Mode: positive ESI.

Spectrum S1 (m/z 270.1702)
270.1689	4	C14H24NO4+ (precursor)
253.1624	7
252.1610	28
224.1650	6	C13H22NO2+ (CH2O2 lost)
127.0947	10
126.0911	100	C7H12NO+
100.0752	25	C5H10NO+
98.0957	7	C6H12N+
-> Best ion formula, uncertain: C14H24NO4+. A better scan would help confirm this. Observed at 3.4 min.

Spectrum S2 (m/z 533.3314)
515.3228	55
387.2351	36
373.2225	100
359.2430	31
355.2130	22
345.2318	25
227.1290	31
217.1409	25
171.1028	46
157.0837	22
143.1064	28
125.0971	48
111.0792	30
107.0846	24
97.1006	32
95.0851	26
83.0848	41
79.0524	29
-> Low-mass fragments fit 143.1064 C8H15O2+, 97.1006 C7H13+, 95.0851 C7H11+. Observed at 4.1 min.

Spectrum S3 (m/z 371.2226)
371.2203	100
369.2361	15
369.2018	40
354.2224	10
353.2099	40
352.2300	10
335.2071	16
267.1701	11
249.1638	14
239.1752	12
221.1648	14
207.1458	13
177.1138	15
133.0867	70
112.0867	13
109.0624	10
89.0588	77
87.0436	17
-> Low-mass fragments fit 112.0867 C5H10N3+, 87.0436 C4H7O2+. Observed at 2.8 min.

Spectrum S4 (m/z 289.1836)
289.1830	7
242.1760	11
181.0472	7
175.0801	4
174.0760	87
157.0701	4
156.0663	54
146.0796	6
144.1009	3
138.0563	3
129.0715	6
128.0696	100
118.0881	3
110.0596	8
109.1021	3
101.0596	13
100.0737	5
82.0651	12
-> Best ion formula, uncertain: C14H26NO5+. The selected precursor is its M+1 isotope peak. Observed at 2.9 min.

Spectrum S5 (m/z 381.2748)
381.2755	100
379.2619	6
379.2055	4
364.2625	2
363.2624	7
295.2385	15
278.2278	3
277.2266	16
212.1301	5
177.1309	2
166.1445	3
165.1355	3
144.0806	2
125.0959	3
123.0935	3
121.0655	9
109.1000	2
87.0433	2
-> Best ion formula, uncertain: C21H37N2O4+. Observed at 3.3 min.

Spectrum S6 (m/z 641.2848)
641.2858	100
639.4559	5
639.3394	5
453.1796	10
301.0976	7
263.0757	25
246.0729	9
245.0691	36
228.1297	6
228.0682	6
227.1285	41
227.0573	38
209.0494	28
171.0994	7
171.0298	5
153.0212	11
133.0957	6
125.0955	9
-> Low-mass fragments fit 125.0955 C8H13O+. Observed at 4.5 min.

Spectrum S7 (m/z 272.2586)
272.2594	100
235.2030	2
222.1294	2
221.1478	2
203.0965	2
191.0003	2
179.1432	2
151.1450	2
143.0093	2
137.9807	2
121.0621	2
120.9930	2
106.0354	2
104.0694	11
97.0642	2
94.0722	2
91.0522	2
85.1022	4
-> Best ion formula, uncertain: C16H34NO2+. Observed at 4.1 min.

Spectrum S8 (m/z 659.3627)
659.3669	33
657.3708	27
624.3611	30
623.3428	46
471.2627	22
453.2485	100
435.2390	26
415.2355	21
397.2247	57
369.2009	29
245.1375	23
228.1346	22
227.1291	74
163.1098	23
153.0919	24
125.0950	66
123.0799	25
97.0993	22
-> Low-mass fragments fit 123.0799 C8H11O+. Observed at 4.6 min.

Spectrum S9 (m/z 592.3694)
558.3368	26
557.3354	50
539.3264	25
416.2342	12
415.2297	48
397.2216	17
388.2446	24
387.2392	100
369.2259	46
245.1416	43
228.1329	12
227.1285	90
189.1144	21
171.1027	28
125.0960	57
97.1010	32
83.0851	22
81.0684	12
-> Ion formula C29H54NO11+; adduct and structure open. Observed at 4.4 min.

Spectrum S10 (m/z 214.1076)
214.1083	100	C10H16NO4+ (precursor)
207.1394	3
195.0639	7
193.0664	4
177.0899	5
172.0352	4
165.0531	10
155.0692	3	C8H11O3+ (C2H5NO lost)
151.0381	12	C8H7O3+ (C2H9NO lost)
135.0475	5
125.0592	14	C7H9O2+ (C3H7NO2 lost)
122.0607	3	C7H8NO+ (C3H8O3 lost)
119.0523	4
110.0392	5
100.0760	34	C5H10NO+
90.0610	3
84.9605	4
83.0477	3
-> Likely formula C10H15NO4 ([M+H]+, ion C10H16NO4+). Observed at 2.6 min.

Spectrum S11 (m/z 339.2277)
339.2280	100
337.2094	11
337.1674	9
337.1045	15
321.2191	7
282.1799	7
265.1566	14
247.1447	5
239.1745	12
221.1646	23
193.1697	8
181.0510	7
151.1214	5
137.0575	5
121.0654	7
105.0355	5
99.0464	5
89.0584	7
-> Best ion formula, uncertain: C18H31N2O4+. Observed at 2.9 min.

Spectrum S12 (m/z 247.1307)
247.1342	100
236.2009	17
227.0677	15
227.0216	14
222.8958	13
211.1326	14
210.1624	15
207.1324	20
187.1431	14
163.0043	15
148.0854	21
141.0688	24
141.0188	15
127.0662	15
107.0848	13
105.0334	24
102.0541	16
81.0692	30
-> Low-mass fragments fit 107.0848 C8H11+, 81.0692 C6H9+. Observed at 3.9 min.

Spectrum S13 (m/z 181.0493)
181.0504	100	C9H9O4+ (precursor)
171.0320	11
165.0886	11
164.1389	9
155.0696	22
153.0581	10
147.0811	9
142.0650	11
140.0463	27	C7H8O3+•
139.1124	11
138.0325	10
123.0445	83	C7H7O2+ (C2H2O2 lost)
112.0775	9
110.0337	9
97.0640	13	C6H9O+ (C3O3 lost)
95.0494	32	C6H7O+ (C3H2O3 lost)
93.0333	16	C6H5O+ (C3H4O3 lost)
81.0688	9	C6H9+ (C3O4 lost)
-> Best ion formula, uncertain: C9H9O4+. Observed at 2.9 min.
Possible structures for C9H8O4 [M+H]+ (probability): COc1cc(C=O)cc2c1OCO2, p=21%; 5-methoxy-1,3-benzodioxole-4-carbaldehyde, COc1ccc2c(c1C=O)OCO2, p=4%; not listed, p=75%

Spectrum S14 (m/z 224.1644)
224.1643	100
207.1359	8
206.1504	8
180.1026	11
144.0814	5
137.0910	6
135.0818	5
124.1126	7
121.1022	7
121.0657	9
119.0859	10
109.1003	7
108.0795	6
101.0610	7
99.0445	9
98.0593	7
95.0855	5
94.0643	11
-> Best ion formula, uncertain: C13H22NO2+. Observed at 2.9 min.

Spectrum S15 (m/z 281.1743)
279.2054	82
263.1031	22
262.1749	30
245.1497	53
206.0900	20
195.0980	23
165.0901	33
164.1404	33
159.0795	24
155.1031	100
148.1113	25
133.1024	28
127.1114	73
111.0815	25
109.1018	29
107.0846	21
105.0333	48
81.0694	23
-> Low-mass fragments fit 148.1113 C10H14N+, 127.1114 C8H15O+, 81.0694 C6H9+. Observed at 3.4 min.

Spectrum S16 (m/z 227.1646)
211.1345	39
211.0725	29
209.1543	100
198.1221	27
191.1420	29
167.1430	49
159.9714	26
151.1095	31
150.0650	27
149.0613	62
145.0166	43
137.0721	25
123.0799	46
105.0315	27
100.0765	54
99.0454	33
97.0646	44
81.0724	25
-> Ion formula C13H23O3+; adduct and structure open. Observed at 3.8 min.

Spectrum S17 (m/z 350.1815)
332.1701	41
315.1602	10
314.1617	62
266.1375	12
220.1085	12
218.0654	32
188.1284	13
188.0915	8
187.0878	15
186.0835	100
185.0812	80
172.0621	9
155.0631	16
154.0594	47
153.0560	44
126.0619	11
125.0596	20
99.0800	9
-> Best ion formula, uncertain: C15H28NO8+. Observed at 2.7 min.

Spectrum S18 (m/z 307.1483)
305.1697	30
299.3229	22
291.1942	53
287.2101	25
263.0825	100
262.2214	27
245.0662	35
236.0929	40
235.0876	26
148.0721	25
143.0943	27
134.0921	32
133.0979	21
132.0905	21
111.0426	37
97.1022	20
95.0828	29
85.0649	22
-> Low-mass fragments fit 85.0649 C5H9O+. Observed at 4.5 min.

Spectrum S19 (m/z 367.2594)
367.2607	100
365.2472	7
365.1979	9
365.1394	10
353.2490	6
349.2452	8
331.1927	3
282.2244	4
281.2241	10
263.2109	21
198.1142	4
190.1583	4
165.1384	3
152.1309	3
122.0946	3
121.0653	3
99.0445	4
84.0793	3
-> Low-mass fragments fit 165.1384 C10H17N2+. Observed at 3.2 min.

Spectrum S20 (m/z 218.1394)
201.1142	4
189.0438	3
184.1041	16
183.1021	100	C10H15O3+ (H2O + NH3 lost)
171.1570	6
167.1080	6
165.0918	17
157.8797	4
155.1067	11	C9H15O2+ (CH5NO2 lost)
144.0785	11
127.0733	5
125.0574	5
123.0820	6
121.0637	4	C8H9O+ (C2H11NO3 lost)
112.0829	3
109.0631	4
99.0428	21
81.0701	4	C6H9+
-> Likely formula C10H16O4 ([M+NH4]+, ion C10H20NO4+). A better scan would help confirm this. Observed at 2.7 min.
Possible structures for C10H16O4 [M+NH4]+ (probability): 6,9-dioxo-decanoic acid, CC(=O)CCC(=O)CCCCC(=O)O, p=16%; not listed, p=84%

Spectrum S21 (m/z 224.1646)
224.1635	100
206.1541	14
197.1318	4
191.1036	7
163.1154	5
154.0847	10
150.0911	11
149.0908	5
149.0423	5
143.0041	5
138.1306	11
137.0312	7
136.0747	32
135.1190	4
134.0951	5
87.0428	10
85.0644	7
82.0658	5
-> Likely formula C13H21NO2 ([M+H]+, ion C13H22NO2+). Observed at 4.5 min.

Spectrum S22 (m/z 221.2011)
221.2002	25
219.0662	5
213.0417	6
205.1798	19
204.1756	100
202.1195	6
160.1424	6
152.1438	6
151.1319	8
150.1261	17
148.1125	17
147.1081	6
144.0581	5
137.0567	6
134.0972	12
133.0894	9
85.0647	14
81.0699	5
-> Best ion formula, uncertain: C14H25N2+. Observed at 3.3 min.

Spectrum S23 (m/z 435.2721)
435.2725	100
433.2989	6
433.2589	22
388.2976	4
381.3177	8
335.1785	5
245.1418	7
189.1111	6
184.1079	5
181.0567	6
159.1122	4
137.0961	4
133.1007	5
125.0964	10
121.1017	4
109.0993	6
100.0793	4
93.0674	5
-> Low-mass fragments fit 159.1122 C7H15N2O2+, 137.0961 C9H13O+, 133.1007 C10H13+, 125.0964 C8H13O+. Observed at 4.0 min.

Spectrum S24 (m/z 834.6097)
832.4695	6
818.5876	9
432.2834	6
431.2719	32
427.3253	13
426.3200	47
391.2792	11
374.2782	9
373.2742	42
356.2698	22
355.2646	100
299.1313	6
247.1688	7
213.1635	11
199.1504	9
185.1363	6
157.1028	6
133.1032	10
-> Ion formula C48H84NO10+; adduct and structure open. Observed at 4.0 min.

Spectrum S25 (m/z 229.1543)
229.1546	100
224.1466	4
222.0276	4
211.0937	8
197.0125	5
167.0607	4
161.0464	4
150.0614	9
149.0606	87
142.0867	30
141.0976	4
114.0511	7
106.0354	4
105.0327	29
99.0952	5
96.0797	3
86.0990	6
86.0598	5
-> Best ion formula, uncertain: C11H21N2O3+. A better scan would help confirm this. Observed at 0.7 min.

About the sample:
Organism or sample type: Homo sapiens
Mass spectrometer: maXis
Material: stool
Extract: ethanol extraction
Recent antibiotic use: <6 months
Data set: CMI - UVA Fecal Metabolomics 10.11.2018
Repository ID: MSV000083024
